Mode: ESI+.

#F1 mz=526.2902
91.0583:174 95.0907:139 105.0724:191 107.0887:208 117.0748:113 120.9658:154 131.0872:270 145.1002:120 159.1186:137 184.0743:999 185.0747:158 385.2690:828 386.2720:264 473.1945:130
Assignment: Composition C27H45NO7P+; not identified further. Elutes at 6.3 min.

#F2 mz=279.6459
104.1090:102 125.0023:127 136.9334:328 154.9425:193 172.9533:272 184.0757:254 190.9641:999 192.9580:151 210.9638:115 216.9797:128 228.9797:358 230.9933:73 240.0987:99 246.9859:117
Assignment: Likely inorganic or metal-containing ion. Elutes at 6.3 min.

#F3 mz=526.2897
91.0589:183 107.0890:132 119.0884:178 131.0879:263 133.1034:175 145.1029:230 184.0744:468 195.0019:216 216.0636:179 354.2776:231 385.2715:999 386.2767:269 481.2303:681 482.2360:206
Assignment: Assigned ions: 216.0636 C5H15NO6P+, 184.0744 C5H15NO4P+. Tentative composition C27H45NO7P+. Elutes at 6.4 min.

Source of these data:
Sample origin: Mus musculus
Mass spectrometer: maXis 4G
Treatment: PLT bile acid gavage
Extract: methanol-water (7:3)
Material: jejunum
Project: Bile acids gavage experiment
MassIVE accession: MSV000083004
